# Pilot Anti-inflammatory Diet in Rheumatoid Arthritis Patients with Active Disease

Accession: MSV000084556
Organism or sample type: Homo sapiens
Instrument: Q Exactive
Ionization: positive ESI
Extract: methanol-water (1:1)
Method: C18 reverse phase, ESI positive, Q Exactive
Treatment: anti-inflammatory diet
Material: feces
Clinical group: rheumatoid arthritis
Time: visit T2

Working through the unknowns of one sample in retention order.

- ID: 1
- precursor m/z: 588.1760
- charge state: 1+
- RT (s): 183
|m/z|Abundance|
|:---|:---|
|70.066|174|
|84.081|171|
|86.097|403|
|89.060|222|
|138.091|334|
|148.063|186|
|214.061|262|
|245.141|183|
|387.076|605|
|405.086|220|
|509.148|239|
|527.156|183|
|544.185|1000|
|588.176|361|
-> By mass alone: 138.091 C8H12NO+, 89.060 C4H9O2+, 86.097 C5H12N+, 84.081 C5H10N+, 70.066 C4H8N+. Possible markers: 89.060 (polyethylene glycol unit), 86.097 (leucine or isoleucine immonium), 84.081 (lysine or pipecolate immonium).

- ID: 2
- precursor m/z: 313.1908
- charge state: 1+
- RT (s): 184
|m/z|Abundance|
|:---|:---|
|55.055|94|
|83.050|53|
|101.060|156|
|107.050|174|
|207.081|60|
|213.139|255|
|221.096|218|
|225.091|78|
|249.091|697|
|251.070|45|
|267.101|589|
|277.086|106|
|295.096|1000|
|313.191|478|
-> By mass alone: 107.050 C7H7O+, 101.060 C5H9O2+, 83.050 C5H7O+.

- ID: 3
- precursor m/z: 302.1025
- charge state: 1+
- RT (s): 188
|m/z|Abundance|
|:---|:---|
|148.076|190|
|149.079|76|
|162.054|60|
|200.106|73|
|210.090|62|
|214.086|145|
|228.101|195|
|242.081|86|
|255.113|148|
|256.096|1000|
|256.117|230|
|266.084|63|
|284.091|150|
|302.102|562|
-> Tentative composition C16H16NO5+.
